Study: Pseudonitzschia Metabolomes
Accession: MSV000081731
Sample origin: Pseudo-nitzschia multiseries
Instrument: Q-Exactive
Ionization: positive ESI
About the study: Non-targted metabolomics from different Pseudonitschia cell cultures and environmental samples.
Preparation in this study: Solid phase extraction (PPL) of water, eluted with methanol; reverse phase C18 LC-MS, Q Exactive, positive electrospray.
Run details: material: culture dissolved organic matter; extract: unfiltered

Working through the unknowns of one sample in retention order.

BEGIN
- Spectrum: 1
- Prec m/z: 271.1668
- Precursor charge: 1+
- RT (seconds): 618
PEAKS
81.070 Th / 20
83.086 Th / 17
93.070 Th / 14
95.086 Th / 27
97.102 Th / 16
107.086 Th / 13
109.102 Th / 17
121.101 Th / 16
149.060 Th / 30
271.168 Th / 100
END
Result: Ion formula probably C16H24NaO2+. This ion alone may not settle the call. (p = 0.76).
Peak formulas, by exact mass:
- 81.070: C6H9+
- 83.086: C6H11+
- 93.070: C7H9+
- 95.086: C7H11+
- 97.102: C7H13+
- 107.086: C8H11+
- 109.102: C8H13+
- 121.101: C9H13+
- 149.060: C9H9O2+
- 271.168: C16H24NaO2+ precursor

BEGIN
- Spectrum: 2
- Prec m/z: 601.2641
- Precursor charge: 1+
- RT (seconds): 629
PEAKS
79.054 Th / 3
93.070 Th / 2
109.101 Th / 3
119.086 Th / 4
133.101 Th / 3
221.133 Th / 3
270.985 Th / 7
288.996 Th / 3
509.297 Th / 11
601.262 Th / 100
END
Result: Fragments with one fitting formula: 133.101 C10H13+, 119.086 C9H11+, 109.101 C8H13+, 93.070 C7H9+, 79.054 C6H7+.

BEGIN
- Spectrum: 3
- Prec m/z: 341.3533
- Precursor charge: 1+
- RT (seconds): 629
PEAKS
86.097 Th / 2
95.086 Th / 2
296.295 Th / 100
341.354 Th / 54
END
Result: [M+H]+ of C21H44N2O; probably N-[3-(dimethylamino)propyl]hexadecanamide, CCCCCCCCCCCCCCCC(=O)NCCCN(C)C or a near isomer. (p = 0.70).
Ranked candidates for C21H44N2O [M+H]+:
- N-[3-(dimethylamino)propyl]hexadecanamide, CCCCCCCCCCCCCCCC(=O)NCCCN(C)C, p=70%
- other, p=30%
Peak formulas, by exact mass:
- 296.295: C19H38NO+ (loss of C2H7N)
- 341.354: C21H45N2O+ precursor

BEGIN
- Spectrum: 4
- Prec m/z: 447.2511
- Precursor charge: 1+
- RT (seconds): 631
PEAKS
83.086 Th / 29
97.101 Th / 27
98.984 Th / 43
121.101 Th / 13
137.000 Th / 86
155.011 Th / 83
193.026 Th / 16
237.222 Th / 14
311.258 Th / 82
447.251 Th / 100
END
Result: Ion formula probably C22H40O7P+. Likely class: Glycerophospholipids. (p = 0.78).
Peak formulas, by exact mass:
- 83.086: C6H11+
- 97.101: C7H13+
- 98.984: H4O4P+
- 121.101: C9H13+
- 137.000: C3H6O4P+
- 155.011: C3H8O5P+
- 193.026: C6H10O5P+
- 237.222: C16H29O+
- 311.258: C19H35O3+
- 447.251: C22H40O7P+ precursor

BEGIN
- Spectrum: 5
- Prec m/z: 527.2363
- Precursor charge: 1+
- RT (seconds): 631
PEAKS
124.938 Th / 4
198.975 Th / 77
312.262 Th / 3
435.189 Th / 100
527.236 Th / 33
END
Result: Tentative formulas, best first: C23H45O7P2S+ 0.14.

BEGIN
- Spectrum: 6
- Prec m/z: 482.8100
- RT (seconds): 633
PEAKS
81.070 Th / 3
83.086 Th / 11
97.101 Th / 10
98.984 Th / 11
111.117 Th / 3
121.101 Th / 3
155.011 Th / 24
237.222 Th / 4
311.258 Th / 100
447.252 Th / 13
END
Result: Fragments with one fitting formula: 97.101 C7H13+, 83.086 C6H11+.

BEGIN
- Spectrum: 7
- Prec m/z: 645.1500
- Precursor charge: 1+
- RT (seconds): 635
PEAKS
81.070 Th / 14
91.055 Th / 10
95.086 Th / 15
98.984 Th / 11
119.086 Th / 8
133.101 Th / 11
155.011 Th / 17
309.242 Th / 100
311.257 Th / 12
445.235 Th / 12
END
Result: Fragments with one fitting formula: 133.101 C10H13+, 119.086 C9H11+, 95.086 C7H11+, 91.055 C7H7+, 81.070 C6H9+.

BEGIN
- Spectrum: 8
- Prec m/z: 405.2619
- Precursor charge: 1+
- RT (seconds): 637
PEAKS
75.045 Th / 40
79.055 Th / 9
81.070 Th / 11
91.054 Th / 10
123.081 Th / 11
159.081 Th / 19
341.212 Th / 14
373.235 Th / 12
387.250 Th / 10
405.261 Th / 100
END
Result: Ion formula probably C22H38NaO5+. (p = 0.62).
Peak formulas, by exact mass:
- 75.045: C3H7O2+
- 79.055: C6H7+
- 81.070: C6H9+
- 91.054: C7H7+
- 123.081: C8H11O+
- 159.081: C11H11O+
- 373.235: C21H34NaO4+ (loss of CH4O)
- 387.250: C22H36NaO4+ (loss of H2O)
- 405.261: C22H38NaO5+ precursor

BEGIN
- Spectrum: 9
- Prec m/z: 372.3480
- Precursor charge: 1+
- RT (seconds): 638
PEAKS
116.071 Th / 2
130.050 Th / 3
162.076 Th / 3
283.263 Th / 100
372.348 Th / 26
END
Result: Tentatively 2-hexadecanoyloxyethyl-(2-hydroxyethyl)-dimethylazanium, CCCCCCCCCCCCCCCC(=O)OCC[N+](C)(C)CCO or a related isomer (C22H46NO3, [M]+). (p = 0.68).
Ranked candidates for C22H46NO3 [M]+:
- 2-hexadecanoyloxyethyl-(2-hydroxyethyl)-dimethylazanium, CCCCCCCCCCCCCCCC(=O)OCC[N+](C)(C)CCO, p=68%
- other, p=32%
Peak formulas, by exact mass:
- 283.263: C18H35O2+ (loss of C4H11NO)
- 372.348: C22H46NO3+ precursor

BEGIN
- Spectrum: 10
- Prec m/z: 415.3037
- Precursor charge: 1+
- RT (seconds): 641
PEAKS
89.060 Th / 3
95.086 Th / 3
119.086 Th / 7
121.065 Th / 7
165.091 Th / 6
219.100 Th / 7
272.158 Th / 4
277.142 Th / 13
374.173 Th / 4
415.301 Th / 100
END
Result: Fragments with one fitting formula: 121.065 C8H9O+, 119.086 C9H11+, 95.086 C7H11+, 89.060 C4H9O2+.

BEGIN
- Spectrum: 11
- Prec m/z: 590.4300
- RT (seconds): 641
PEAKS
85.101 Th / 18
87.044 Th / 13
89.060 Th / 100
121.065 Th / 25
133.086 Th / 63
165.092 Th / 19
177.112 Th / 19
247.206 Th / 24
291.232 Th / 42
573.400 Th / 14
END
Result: Tentatively CCCCCCCCCc1ccc(OCCOCCOCCOCCOCCOCCOCCOCCO)cc1 or a related isomer (C31H56O9, [M+NH4]+). Likely class: Phenol ethers. (p = 0.52).
Ranked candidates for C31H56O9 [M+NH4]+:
- CCCCCCCCCc1ccc(OCCOCCOCCOCCOCCOCCOCCOCCO)cc1, p=30%
- CCCCCCC(C)(C)c1ccc(OCCOCCOCCOCCOCCOCCOCCOCCO)cc1, p=20%
- other, p=50%
Peak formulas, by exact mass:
- 85.101: C6H13+
- 87.044: C4H7O2+
- 121.065: C8H9O+
- 165.092: C10H13O2+
- 247.206: C17H27O+
- 291.232: C19H31O2+
- 573.400: C31H57O9+ (loss of NH3)

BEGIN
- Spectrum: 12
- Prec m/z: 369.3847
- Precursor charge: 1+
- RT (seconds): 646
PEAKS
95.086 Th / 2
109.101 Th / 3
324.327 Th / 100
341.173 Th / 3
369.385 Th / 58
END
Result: Tentatively Stearamidopropyl dimethylamine, CCCCCCCCCCCCCCCCCC(=O)NCCCN(C)C or a related isomer (C23H48N2O, [M+H]+). Likely class: Fatty Acyls. (p = 0.52).
Ranked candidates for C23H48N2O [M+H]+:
- Stearamidopropyl dimethylamine, CCCCCCCCCCCCCCCCCC(=O)NCCCN(C)C, p=48%
- other, p=52%
Peak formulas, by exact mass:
- 324.327: C21H42NO+ (loss of C2H7N)
- 369.385: C23H49N2O+ precursor

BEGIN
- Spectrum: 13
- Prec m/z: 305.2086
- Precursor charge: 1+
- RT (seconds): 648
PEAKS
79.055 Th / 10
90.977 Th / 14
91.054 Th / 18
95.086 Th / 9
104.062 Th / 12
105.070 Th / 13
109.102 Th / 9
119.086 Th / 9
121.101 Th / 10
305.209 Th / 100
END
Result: Fragments with one fitting formula: 121.101 C9H13+, 109.102 C8H13+, 105.070 C8H9+, 95.086 C7H11+, 91.054 C7H7+, 79.055 C6H7+.

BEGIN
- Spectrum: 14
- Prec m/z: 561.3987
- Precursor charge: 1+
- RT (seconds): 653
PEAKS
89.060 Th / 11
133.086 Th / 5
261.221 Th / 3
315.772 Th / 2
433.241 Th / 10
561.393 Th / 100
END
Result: Fragments with one fitting formula: 133.086 C6H13O3+, 89.060 C4H9O2+. Tentative formulas, best first: C28H58NaO9+ 0.17.

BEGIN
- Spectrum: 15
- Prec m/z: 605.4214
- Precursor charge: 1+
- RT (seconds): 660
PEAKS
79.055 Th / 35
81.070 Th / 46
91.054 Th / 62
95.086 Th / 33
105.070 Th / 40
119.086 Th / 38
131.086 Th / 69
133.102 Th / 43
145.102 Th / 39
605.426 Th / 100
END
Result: Tentative formulas, best first: C39H57O5+ 0.88. If right, neutral C39H56O5, [M+H]+. Under C39H57O5+: main product ions: 145.102 C11H13+, 133.102 C10H13+, 131.086 C10H11+, 119.086 C9H11+, 105.070 C8H9+, 95.086 C7H11+, 91.054 C7H7+, 81.070 C6H9+, 79.055 C6H7+.
